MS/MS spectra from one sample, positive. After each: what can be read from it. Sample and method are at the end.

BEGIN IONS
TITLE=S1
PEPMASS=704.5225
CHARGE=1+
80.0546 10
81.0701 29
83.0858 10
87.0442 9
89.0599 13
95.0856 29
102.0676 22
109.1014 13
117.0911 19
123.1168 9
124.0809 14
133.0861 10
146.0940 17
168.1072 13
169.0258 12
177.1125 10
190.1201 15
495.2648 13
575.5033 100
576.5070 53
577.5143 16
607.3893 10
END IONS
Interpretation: Best ion formula, uncertain: C38H75NO8P+. Likely class: Glycerophospholipids. (p = 0.83). tR 6.3 min.
Peak assignments: m/z 81.0701 C6H9+ | m/z 83.0858 C6H11+ | m/z 87.0442 C4H7O2+ | m/z 95.0856 C7H11+ | m/z 109.1014 C8H13+ | m/z 117.0911 C6H13O2+ | m/z 123.1168 C9H15+ | m/z 169.0258 C4H10O5P+ | m/z 575.5033 C37H67O4+

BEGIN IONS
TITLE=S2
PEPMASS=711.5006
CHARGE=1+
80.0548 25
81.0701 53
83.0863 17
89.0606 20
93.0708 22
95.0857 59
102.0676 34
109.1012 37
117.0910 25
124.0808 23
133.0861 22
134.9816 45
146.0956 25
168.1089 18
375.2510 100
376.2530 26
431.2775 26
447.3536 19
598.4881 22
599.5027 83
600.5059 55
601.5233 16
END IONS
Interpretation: Best ion formula, uncertain: C40H72O8P+. (p = 0.76). tR 6.4 min.
Peak assignments: m/z 81.0701 C6H9+ | m/z 83.0863 C6H11+ | m/z 93.0708 C7H9+ | m/z 95.0857 C7H11+ | m/z 109.1012 C8H13+ | m/z 117.0910 C6H13O2+ | m/z 599.5027 C39H67O4+

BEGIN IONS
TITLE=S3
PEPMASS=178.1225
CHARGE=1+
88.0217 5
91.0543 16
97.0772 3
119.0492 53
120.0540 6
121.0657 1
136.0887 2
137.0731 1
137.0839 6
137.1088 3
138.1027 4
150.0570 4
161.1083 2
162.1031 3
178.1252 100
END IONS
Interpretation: Losses from the precursor: C3H9N to 119.0492. Candidate ion formulas, none certain: C11H16NO+, score 0.63. If right, neutral C11H15NO, [M+H]+. Assuming C11H16NO+: main product ions: 119.0492 C8H7O+, 91.0543 C7H7+. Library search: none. tR 6.4 min.

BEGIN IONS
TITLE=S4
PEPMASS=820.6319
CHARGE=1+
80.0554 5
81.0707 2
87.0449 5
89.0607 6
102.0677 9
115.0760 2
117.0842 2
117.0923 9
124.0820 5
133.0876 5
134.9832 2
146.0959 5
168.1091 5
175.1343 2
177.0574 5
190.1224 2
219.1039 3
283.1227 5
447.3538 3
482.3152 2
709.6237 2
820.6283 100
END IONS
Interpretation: Best ion formula, uncertain: C46H87NNaO9+. This ion alone may not settle the call. (p = 0.81). tR 6.4 min.
Peak assignments: m/z 81.0707 C6H9+ | m/z 87.0449 C4H7O2+ | m/z 115.0760 C6H11O2+ | m/z 146.0959 C10H12N+ | m/z 177.0574 C13H7N+• | m/z 190.1224 C12H16NO+ | m/z 219.1039 C16H13N+• | m/z 820.6283 C46H87NNaO9+ (precursor)

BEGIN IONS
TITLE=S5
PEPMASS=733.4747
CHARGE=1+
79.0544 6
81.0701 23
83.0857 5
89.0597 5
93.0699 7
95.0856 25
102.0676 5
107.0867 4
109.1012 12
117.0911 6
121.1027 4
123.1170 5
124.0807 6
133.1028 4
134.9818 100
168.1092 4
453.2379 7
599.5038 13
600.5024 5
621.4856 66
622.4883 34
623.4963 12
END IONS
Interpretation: Best ion formula, uncertain: C40H71NaO8P+. This scan alone may not settle the call. (p = 0.63). tR 6.4 min.
Possible structures for C40H71O8P [M+Na]+ (probability): CCCCCC=CCC=CCCCCCCCC(=O)OCC(COP(=O)(O)OC)OC(=O)CCCCCCCC=CCC=CCCCCC: 30% | other: 70%
Peak assignments: m/z 79.0544 C6H7+ | m/z 81.0701 C6H9+ | m/z 83.0857 C6H11+ | m/z 93.0699 C7H9+ | m/z 95.0856 C7H11+ | m/z 109.1012 C8H13+ | m/z 117.0911 C6H13O2+ | m/z 123.1170 C9H15+ | m/z 134.9818 CH5NaO4P+

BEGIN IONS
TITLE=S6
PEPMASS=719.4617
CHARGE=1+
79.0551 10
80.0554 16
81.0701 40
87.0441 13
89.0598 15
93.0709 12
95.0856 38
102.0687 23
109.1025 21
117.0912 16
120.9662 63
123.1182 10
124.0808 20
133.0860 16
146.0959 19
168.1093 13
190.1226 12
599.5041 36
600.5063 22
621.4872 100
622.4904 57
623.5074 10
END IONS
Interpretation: Tentatively the lipid PA 36:4 (C39H69O8P, [M+Na]+). This ion alone may not settle the call. (p = 0.65). tR 6.5 min.
Peak assignments: m/z 79.0551 C6H7+ | m/z 81.0701 C6H9+ | m/z 87.0441 C4H7O2+ | m/z 93.0709 C7H9+ | m/z 95.0856 C7H11+ | m/z 117.0912 C6H13O2+ | m/z 621.4872 C39H66NaO4+ | m/z 622.4904 C39H67NaO4+•

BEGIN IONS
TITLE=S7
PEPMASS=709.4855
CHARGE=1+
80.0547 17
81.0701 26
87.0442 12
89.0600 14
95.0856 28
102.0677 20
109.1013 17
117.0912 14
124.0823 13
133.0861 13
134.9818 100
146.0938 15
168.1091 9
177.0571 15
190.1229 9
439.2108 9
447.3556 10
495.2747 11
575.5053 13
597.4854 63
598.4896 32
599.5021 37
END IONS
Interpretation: Fragments with one fitting formula: 133.0861 C6H13O3+, 117.0912 C6H13O2+, 109.1013 C8H13+, 95.0856 C7H11+, 89.0600 C4H9O2+, 87.0442 C4H7O2+, 81.0701 C6H9+. Formula: undetermined. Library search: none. tR 6.5 min.

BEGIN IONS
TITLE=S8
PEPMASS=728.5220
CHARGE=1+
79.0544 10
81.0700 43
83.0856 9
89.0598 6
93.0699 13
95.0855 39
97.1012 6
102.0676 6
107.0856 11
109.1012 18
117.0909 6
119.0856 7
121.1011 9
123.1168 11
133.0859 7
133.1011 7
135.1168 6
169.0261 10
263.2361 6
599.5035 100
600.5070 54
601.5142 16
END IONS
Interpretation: [M+NH4]+ of C40H71O8P; probably CCCCCC=CCC=CCCCCCCCC(=O)OCC(COP(=O)(O)OC)OC(=O)CCCCCCCC=CCC=CCCCCC or a near isomer. (p = 0.71). tR 6.5 min.
Possible structures for C40H71O8P [M+NH4]+ (probability): CCCCCC=CCC=CCCCCCCCC(=O)OCC(COP(=O)(O)OC)OC(=O)CCCCCCCC=CCC=CCCCCC: 71% | CCC=CCC=CCC=CCCCCCCCCCC(=O)OC(COC(=O)CCCCCCCC=CCCCCCC)COP(=O)(O)OC: 3% | other: 26%
Peak assignments: m/z 79.0544 C6H7+ | m/z 81.0700 C6H9+ | m/z 83.0856 C6H11+ | m/z 93.0699 C7H9+ | m/z 95.0855 C7H11+ | m/z 97.1012 C7H13+ | m/z 107.0856 C8H11+ | m/z 109.1012 C8H13+ | m/z 117.0909 C6H13O2+ | m/z 119.0856 C9H11+ | m/z 121.1011 C9H13+ | m/z 123.1168 C9H15+ | m/z 133.1011 C10H13+ | m/z 135.1168 C10H15+ | m/z 169.0261 C4H10O5P+ | m/z 263.2361 C18H31O+ | m/z 599.5035 C39H67O4+

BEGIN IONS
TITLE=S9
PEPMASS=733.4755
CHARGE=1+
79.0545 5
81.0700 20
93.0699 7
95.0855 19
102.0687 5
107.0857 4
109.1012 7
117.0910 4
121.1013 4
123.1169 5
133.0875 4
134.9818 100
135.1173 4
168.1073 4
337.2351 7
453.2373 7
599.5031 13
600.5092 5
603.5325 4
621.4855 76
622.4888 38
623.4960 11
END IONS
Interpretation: Tentatively CCCCCC=CCC=CCCCCCCCC(=O)OCC(COP(=O)(O)OC)OC(=O)CCCCCCCC=CCC=CCCCCC or a related isomer (C40H71O8P, [M+Na]+). This scan alone may not settle the call. (p = 0.55). tR 6.5 min.
Possible structures for C40H71O8P [M+Na]+ (probability): CCCCCC=CCC=CCCCCCCCC(=O)OCC(COP(=O)(O)OC)OC(=O)CCCCCCCC=CCC=CCCCCC: 55% | CCC=CCC=CCC=CCCCCCCCCCC(=O)OC(COC(=O)CCCCCCCC=CCCCCCC)COP(=O)(O)OC: 3% | other: 42%
Peak assignments: m/z 79.0545 C6H7+ | m/z 81.0700 C6H9+ | m/z 93.0699 C7H9+ | m/z 95.0855 C7H11+ | m/z 109.1012 C8H13+ | m/z 117.0910 C6H13O2+ | m/z 121.1013 C9H13+ | m/z 123.1169 C9H15+ | m/z 134.9818 CH5NaO4P+ | m/z 337.2351 C18H34NaO4+ | m/z 453.2373 C22H39NaO6P+

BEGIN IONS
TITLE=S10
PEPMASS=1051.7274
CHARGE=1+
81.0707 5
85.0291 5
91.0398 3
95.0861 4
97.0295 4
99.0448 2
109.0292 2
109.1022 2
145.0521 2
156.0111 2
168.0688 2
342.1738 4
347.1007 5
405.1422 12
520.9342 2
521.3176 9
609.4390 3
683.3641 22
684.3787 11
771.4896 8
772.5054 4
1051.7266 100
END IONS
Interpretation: Fragments with one fitting formula: 109.0292 C6H5O2+, 99.0448 C5H7O2+, 95.0861 C7H11+, 85.0291 C4H5O2+. Formula: undetermined. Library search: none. tR 6.5 min.

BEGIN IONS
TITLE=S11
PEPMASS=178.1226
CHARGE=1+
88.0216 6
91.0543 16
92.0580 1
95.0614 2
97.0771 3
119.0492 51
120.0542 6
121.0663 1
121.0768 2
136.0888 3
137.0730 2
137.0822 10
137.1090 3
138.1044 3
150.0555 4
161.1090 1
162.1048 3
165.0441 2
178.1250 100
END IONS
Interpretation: Losses from the precursor: C3H9N to 119.0492. Fragments with one fitting formula: 137.0822 C6H9N4+, 91.0543 C7H7+. Possible markers: 91.0543 (benzyl or tropylium). Candidate ion formulas, none certain: C11H16NO+, score 0.39. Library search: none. tR 6.5 min.

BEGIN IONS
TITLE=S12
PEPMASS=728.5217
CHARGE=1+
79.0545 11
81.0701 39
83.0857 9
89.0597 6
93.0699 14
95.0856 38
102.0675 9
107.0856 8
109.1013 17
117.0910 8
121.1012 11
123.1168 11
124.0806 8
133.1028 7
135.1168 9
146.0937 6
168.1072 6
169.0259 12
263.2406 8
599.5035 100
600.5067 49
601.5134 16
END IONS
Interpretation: Best ion formula, uncertain: C40H75NO8P+. (p = 0.79). tR 6.6 min.
Peak assignments: m/z 79.0545 C6H7+ | m/z 81.0701 C6H9+ | m/z 83.0857 C6H11+ | m/z 93.0699 C7H9+ | m/z 95.0856 C7H11+ | m/z 107.0856 C8H11+ | m/z 109.1013 C8H13+ | m/z 117.0910 C6H13O2+ | m/z 121.1012 C9H13+ | m/z 123.1168 C9H15+ | m/z 135.1168 C10H15+ | m/z 169.0259 C4H10O5P+ | m/z 599.5035 C39H67O4+

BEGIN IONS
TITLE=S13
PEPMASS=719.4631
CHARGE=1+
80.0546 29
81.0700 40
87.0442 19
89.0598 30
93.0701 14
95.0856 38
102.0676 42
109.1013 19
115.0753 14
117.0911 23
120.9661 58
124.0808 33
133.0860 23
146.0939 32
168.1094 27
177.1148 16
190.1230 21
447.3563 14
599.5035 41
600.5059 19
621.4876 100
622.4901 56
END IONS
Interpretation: Tentatively the lipid PA 36:4 (C39H69O8P, [M+Na]+). This ion alone may not settle the call. (p = 0.63). tR 6.6 min.
Peak assignments: m/z 81.0700 C6H9+ | m/z 87.0442 C4H7O2+ | m/z 93.0701 C7H9+ | m/z 95.0856 C7H11+ | m/z 109.1013 C8H13+ | m/z 115.0753 C6H11O2+ | m/z 117.0911 C6H13O2+ | m/z 599.5035 C37H68NaO4+ | m/z 621.4876 C39H66NaO4+ | m/z 622.4901 C39H67NaO4+•

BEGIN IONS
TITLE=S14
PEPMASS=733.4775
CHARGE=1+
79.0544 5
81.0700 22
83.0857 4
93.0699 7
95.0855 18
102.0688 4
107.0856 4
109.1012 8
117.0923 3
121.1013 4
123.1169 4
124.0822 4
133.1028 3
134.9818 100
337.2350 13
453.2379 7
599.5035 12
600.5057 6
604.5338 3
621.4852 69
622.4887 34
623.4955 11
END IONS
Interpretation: Tentatively CCCCCC=CCC=CCCCCCCCC(=O)OCC(COP(=O)(O)OC)OC(=O)CCCCCCCC=CCC=CCCCCC or a related isomer (C40H71O8P, [M+Na]+). This scan alone may not settle the call. (p = 0.58). tR 6.6 min.
Possible structures for C40H71O8P [M+Na]+ (probability): CCCCCC=CCC=CCCCCCCCC(=O)OCC(COP(=O)(O)OC)OC(=O)CCCCCCCC=CCC=CCCCCC: 58% | CCC=CCC=CCC=CCCCCCCCCCC(=O)OC(COC(=O)CCCCCCCC=CCCCCCC)COP(=O)(O)OC: 3% | other: 39%
Peak assignments: m/z 79.0544 C6H7+ | m/z 81.0700 C6H9+ | m/z 83.0857 C6H11+ | m/z 93.0699 C7H9+ | m/z 95.0855 C7H11+ | m/z 107.0856 C8H11+ | m/z 109.1012 C8H13+ | m/z 121.1013 C9H13+ | m/z 134.9818 CH5NaO4P+ | m/z 337.2350 C18H34NaO4+

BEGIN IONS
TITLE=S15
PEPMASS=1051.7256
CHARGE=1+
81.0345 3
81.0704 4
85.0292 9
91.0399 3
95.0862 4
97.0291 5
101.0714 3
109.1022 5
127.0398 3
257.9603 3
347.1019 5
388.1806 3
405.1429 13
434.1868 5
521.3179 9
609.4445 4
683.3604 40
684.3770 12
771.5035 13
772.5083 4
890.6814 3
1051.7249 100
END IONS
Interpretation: Fragments with one fitting formula: 101.0714 C4H9N2O+, 97.0291 C5H5O2+, 95.0862 C7H11+, 85.0292 C4H5O2+, 81.0704 C6H9+. Formula: undetermined. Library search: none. tR 6.6 min.

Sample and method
Organism: Zea mays with Bacillus subtilis
MS platform: Q-Exactive
Preparation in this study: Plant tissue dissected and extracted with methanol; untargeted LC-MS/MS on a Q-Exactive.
Extract: methanol
Treatment: Bacillus subtilis inoculation
Material: corn plant tissue
Dataset: Corn-Bacillus Interaction V
MassIVE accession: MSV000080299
